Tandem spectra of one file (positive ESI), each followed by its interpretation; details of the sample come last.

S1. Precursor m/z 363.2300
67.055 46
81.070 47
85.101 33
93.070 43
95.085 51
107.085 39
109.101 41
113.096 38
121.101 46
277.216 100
Formula candidates: C25H31O2+, score 0.79; C18H36O5P+, score 0.10. If C25H31O2+: main product ions: 121.101 C9H13+, 113.096 C7H13O+, 109.101 C8H13+, 107.085 C8H11+, 95.085 C7H11+, 93.070 C7H9+, 85.101 C6H13+, 81.070 C6H9+, 67.055 C5H7+. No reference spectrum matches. tR 4.7 min.

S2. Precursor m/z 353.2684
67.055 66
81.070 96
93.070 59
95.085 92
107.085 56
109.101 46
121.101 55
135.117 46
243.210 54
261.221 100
A weak lead: MG 18:3, C21H36O4, [M+H]+. Estimated probability 0.57. tR 4.7 min.
Assigned peaks: 67.055 C5H7+; 81.070 C6H9+; 93.070 C7H9+; 95.085 C7H11+; 107.085 C8H11+; 109.101 C8H13+; 121.101 C9H13+; 135.117 C10H15+; 243.210 C18H27+; 261.221 C18H29O+ (C3H8O3 lost)

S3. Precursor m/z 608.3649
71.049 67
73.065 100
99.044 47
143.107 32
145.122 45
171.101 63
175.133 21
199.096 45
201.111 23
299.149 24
Fragments with one fitting formula: 145.122 C8H17O2+, 143.107 C8H15O2+, 73.065 C4H9O+, 71.049 C4H7O+. Formula candidates: C29H54NO12+, score 0.15. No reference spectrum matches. tR 5.2 min.

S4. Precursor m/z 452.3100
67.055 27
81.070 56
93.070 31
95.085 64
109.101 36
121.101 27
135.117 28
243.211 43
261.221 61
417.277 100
Fragments with one fitting formula: 135.117 C10H15+, 121.101 C9H13+, 109.101 C8H13+, 95.085 C7H11+, 93.070 C7H9+, 81.070 C6H9+, 67.055 C5H7+. Formula candidates: C24H42N3O5+, score 0.14. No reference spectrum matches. tR 5.0 min.

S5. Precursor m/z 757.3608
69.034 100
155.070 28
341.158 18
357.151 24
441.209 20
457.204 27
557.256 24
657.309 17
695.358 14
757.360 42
Fragments with one fitting formula: 69.034 C4H5O+. No formula scored well. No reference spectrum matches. tR 4.8 min.

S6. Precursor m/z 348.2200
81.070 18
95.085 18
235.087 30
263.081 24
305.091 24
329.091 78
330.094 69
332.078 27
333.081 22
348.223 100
Fragments with one fitting formula: 95.085 C7H11+, 81.070 C6H9+. No formula scored well. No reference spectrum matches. tR 4.7 min.

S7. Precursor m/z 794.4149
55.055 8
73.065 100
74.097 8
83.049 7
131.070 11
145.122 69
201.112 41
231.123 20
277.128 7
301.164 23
Fragments with one fitting formula: 145.122 C8H17O2+, 83.049 C5H7O+, 74.097 C4H12N+, 73.065 C4H9O+, 55.055 C4H7+. No formula scored well. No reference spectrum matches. tR 5.2 min.

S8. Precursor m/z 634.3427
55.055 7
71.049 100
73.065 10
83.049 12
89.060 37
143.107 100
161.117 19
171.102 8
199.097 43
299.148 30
Best ion formula, uncertain: C30H52NO13+. Estimated probability 0.59. tR 5.2 min.
Assigned peaks: 55.055 C4H7+; 71.049 C4H7O+; 73.065 C4H9O+; 83.049 C5H7O+; 89.060 C4H9O2+; 143.107 C8H15O2+; 161.117 C8H17O3+; 171.102 C9H15O3+; 199.097 C10H15O4+; 299.148 C15H23O6+

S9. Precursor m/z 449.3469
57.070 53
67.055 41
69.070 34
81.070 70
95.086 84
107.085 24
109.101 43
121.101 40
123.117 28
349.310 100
Formula candidates: C24H49O7+, score 0.84. The first would be C24H48O7 as [M+H]+. If C24H49O7+: peaks explained: 349.310 C23H41O2+, 123.117 C9H15+, 121.101 C9H13+, 109.101 C8H13+, 107.085 C8H11+, 95.086 C7H11+, 81.070 C6H9+, 69.070 C5H9+, 67.055 C5H7+, 57.070 C4H9+. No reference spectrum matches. tR 5.0 min.

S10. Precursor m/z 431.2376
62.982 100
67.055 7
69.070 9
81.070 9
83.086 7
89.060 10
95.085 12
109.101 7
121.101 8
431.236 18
Fragments with one fitting formula: 121.101 C9H13+, 109.101 C8H13+, 95.085 C7H11+, 89.060 C4H9O2+, 83.086 C6H11+, 81.070 C6H9+, 69.070 C5H9+, 67.055 C5H7+. No formula scored well. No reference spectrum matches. tR 5.1 min.

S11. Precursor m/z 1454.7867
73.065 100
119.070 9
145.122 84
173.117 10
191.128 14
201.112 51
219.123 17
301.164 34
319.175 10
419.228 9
C70H120NO30+; most likely C35H58O15 as [2M+NH4]+. No structure assigned. This ion alone may not settle the call. Estimated probability 0.85. tR 5.3 min.
Assigned peaks: 73.065 C4H9O+; 119.070 C5H11O3+; 145.122 C8H17O2+; 173.117 C9H17O3+; 191.128 C9H19O4+; 201.112 C10H17O4+; 219.123 C10H19O5+; 301.164 C15H25O6+; 319.175 C15H27O7+; 419.228 C20H35O9+

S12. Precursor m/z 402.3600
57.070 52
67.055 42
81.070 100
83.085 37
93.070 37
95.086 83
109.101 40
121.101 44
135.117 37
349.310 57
Fragments with one fitting formula: 135.117 C10H15+, 121.101 C9H13+, 109.101 C8H13+, 95.086 C7H11+, 93.070 C7H9+, 83.085 C6H11+, 81.070 C6H9+, 67.055 C5H7+, 57.070 C4H9+. No formula scored well. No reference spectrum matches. tR 5.0 min.

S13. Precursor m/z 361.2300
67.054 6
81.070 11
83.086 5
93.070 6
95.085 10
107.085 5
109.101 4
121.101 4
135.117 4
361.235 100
Fragments with one fitting formula: 135.117 C10H15+, 121.101 C9H13+, 109.101 C8H13+, 107.085 C8H11+, 95.085 C7H11+, 93.070 C7H9+, 83.086 C6H11+, 81.070 C6H9+, 67.054 C5H7+. Formula candidates: C21H33N2OS+, score 0.09. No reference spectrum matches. tR 5.0 min.

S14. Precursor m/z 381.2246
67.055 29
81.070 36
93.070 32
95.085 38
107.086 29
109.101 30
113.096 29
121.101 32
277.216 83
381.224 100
Fragments with one fitting formula: 121.101 C9H13+, 109.101 C8H13+, 107.086 C8H11+, 95.085 C7H11+, 93.070 C7H9+, 81.070 C6H9+, 67.055 C5H7+. Formula candidates: C21H33O6+, score 0.16. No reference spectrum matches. tR 4.7 min.

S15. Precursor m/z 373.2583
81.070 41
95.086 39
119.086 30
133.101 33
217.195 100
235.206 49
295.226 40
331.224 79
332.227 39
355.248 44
Best ion formula, uncertain: C20H37O6+. Estimated probability 0.87. tR 5.1 min.
Assigned peaks: 81.070 C6H9+; 95.086 C7H11+; 119.086 C9H11+; 133.101 C10H13+; 235.206 C16H27O+; 295.226 C18H31O3+ (C2H6O3 lost); 355.248 C20H35O5+ (H2O lost)

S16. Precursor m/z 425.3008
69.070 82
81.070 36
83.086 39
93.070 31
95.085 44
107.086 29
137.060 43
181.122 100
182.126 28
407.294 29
Formula candidates: C23H41N2O5+, score 0.58; C21H46O6P+, score 0.35. The first would be C23H40N2O5 as [M+H]+. If C23H41N2O5+: main product ions: 181.122 C11H17O2+, 137.060 C8H9O2+, 107.086 C8H11+, 95.085 C7H11+, 93.070 C7H9+, 83.086 C6H11+, 81.070 C6H9+, 69.070 C5H9+. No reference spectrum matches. tR 5.0 min.

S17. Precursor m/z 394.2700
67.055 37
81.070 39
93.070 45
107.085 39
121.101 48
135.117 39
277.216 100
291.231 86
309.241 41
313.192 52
A weak lead: NAE 22:6, C24H37NO2, [M+Na]+. This ion alone may not settle the call. Estimated probability 0.62. tR 4.8 min.
Assigned peaks: 67.055 C5H7+; 81.070 C6H9+; 93.070 C7H9+; 107.085 C8H11+; 121.101 C9H13+; 135.117 C10H15+; 277.216 C18H29O2+; 291.231 C19H31O2+; 309.241 C20H32NNa+•

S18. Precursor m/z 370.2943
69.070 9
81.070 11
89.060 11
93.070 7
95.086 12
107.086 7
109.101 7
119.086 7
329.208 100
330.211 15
C21H40NO4+; most likely C21H36O4 as [M+NH4]+. No structure assigned. Much of the strong signal is not assigned to this ion. tR 4.9 min.

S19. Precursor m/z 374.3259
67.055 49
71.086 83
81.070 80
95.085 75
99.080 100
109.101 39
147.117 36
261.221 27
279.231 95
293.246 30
C21H44NO4+; most likely C21H40O4 as [M+NH4]+. No structure assigned. Estimated probability 0.88. tR 4.8 min.
Assigned peaks: 67.055 C5H7+; 71.086 C5H11+; 81.070 C6H9+; 95.085 C7H11+; 99.080 C6H11O+; 109.101 C8H13+; 147.117 C11H15+; 261.221 C18H29O+; 279.231 C18H31O2+ (C3H13NO2 lost)

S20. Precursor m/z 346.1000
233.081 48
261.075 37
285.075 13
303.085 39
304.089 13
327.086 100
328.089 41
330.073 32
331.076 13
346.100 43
Likely metal adduct ion. Estimated probability 0.64. tR 4.7 min.

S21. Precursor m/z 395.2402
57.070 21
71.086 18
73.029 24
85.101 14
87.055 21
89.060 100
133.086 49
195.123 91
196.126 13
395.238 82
Fragments with one fitting formula: 133.086 C6H13O3+, 89.060 C4H9O2+, 87.055 C3H7N2O+, 85.101 C6H13+, 73.029 C3H5O2+, 71.086 C5H11+, 57.070 C4H9+. Formula candidates: C22H35O6+, score 0.10. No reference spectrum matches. tR 5.1 min.

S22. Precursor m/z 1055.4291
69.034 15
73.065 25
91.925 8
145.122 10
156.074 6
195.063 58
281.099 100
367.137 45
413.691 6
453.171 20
Best ion formula, uncertain: C48H72NaO24+. Estimated probability 0.71. tR 4.9 min.
Assigned peaks: 69.034 C4H5O+; 73.065 C4H9O+; 145.122 C8H17O2+; 195.063 C8H12NaO4+; 281.099 C12H18NaO6+
Chance of each structure for C24H36O12 [2M+Na]+: CC1CC(=O)OC(C)CC(=O)OC(C)CC(=O)OC(C)CC(=O)OC(C)CC(=O)OC(C)CC(=O)O1: 0.30; something else: 0.70

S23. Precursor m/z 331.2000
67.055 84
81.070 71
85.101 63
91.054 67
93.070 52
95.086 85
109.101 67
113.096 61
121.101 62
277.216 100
Fragments with one fitting formula: 121.101 C9H13+, 113.096 C7H13O+, 109.101 C8H13+, 95.086 C7H11+, 93.070 C7H9+, 91.054 C7H7+, 85.101 C6H13+, 81.070 C6H9+, 67.055 C5H7+. No formula scored well. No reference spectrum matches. tR 4.7 min.

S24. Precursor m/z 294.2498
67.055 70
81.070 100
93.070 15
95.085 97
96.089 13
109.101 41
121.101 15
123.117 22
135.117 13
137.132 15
A weak lead: FA 18:3 methyl ester, C19H32O2, [M+H]+. The selected precursor is its M+1 isotope peak. Estimated probability 0.51. tR 5.2 min.

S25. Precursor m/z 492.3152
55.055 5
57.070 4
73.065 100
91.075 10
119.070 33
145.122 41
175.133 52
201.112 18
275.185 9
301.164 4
Best ion formula, uncertain: C24H46NO9+. Estimated probability 0.51. tR 5.2 min.
Assigned peaks: 55.055 C4H7+; 57.070 C4H9+; 73.065 C4H9O+; 91.075 C4H11O2+; 119.070 C5H11O3+; 145.122 C8H17O2+; 175.133 C9H19O3+; 201.112 C10H17O4+; 275.185 C14H27O5+; 301.164 C15H25O6+

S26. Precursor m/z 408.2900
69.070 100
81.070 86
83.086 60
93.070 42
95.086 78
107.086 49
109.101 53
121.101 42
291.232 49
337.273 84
The ion is C27H38NO2+. A better scan would help confirm this. Estimated probability 0.92. tR 5.0 min.
Assigned peaks: 69.070 C5H9+; 81.070 C6H9+; 83.086 C6H11+; 93.070 C7H9+; 95.086 C7H11+; 107.086 C8H11+; 109.101 C8H13+; 121.101 C9H13+; 291.232 C19H31O2+

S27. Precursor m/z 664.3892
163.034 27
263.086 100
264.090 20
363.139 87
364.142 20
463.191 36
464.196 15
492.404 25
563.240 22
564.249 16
Best ion formula, uncertain: C32H58NO13+. A better scan would help confirm this. Estimated probability 0.90. tR 4.9 min.
Assigned peaks: 263.086 C21H11+; 363.139 C26H19O2+

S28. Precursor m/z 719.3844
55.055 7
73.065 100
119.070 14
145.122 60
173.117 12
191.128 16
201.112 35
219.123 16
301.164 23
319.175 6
Best ion formula, uncertain: C35H59O15+. This ion alone may not settle the call. Estimated probability 0.86. tR 5.3 min.
Assigned peaks: 55.055 C4H7+; 73.065 C4H9O+; 119.070 C5H11O3+; 145.122 C8H17O2+; 173.117 C9H17O3+; 191.128 C9H19O4+; 201.112 C10H17O4+; 219.123 C10H19O5+; 301.164 C15H25O6+; 319.175 C15H27O7+

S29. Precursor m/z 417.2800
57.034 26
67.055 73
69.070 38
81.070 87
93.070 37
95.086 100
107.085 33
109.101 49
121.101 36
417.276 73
Fragments with one fitting formula: 121.101 C9H13+, 109.101 C8H13+, 107.085 C8H11+, 95.086 C7H11+, 93.070 C7H9+, 81.070 C6H9+, 69.070 C5H9+, 67.055 C5H7+, 57.034 C3H5O+. Formula candidates: C29H37O2+, score 0.16. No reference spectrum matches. tR 5.0 min.

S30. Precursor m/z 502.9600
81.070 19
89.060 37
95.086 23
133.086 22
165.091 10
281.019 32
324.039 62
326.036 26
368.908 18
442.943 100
Fragments with one fitting formula: 133.086 C6H13O3+, 95.086 C7H11+, 89.060 C4H9O2+, 81.070 C6H9+. No formula scored well. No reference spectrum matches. tR 4.8 min.

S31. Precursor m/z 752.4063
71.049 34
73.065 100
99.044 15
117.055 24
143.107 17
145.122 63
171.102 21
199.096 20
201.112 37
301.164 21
Formula candidates: C35H62NO16+, score 0.53. The first would be C35H58O16 as [M+NH4]+. If C35H62NO16+: fragments: 301.164 C15H25O6+, 201.112 C10H17O4+, 199.096 C10H15O4+, 171.102 C9H15O3+, 145.122 C8H17O2+, 143.107 C8H15O2+, 117.055 C5H9O3+, 99.044 C5H7O2+, 73.065 C4H9O+, 71.049 C4H7O+. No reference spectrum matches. tR 4.8 min.

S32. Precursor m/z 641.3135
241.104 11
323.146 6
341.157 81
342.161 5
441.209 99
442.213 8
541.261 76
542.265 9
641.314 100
C30H50NaO13+; most likely C30H50O13 as [M+Na]+. No structure assigned. This ion alone may not settle the call. Estimated probability 0.88. tR 4.9 min.
Assigned peaks: 241.104 C10H18NaO5+; 323.146 C15H24NaO6+; 341.157 C15H26NaO7+; 441.209 C20H34NaO9+; 641.314 C30H50NaO13+ (precursor)

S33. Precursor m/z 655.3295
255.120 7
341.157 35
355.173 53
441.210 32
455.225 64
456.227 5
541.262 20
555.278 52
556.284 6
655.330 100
Tentatively COC(=O)C(OC(=O)C(OC(=O)C(OC(=O)C(OC(=O)C(OC(=O)C(O)C(C)C)C(C)C)C(C)C)C(C)C)C(C)C)C(C)C (C31H52O13, [M+Na]+). Likely class: Carboxylic acids and derivatives. Estimated probability 0.67. tR 5.1 min.
Assigned peaks: 255.120 C11H20NaO5+; 341.157 C15H26NaO7+; 355.173 C16H28NaO7+; 655.330 C31H52NaO13+ (precursor)
Chance of each structure for C31H52O13 [M+Na]+: COC(=O)C(OC(=O)C(OC(=O)C(OC(=O)C(OC(=O)C(OC(=O)C(O)C(C)C)C(C)C)C(C)C)C(C)C)C(C)C)C(C)C: 0.67; something else: 0.33

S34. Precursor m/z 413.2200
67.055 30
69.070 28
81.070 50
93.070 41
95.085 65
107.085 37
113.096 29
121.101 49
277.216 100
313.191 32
Fragments with one fitting formula: 121.101 C9H13+, 107.085 C8H11+, 95.085 C7H11+, 93.070 C7H9+, 81.070 C6H9+, 69.070 C5H9+, 67.055 C5H7+. No formula scored well. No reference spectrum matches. tR 4.8 min.

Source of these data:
Source given for the study: environmental samples
Mass spectrometer: Q Exactive
Preparation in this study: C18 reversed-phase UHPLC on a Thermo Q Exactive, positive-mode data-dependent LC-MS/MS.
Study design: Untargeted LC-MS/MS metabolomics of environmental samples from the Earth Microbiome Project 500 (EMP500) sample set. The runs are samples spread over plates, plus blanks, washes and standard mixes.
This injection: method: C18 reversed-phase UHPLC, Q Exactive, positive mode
Project: EMP 500 Metabolomics
Accession: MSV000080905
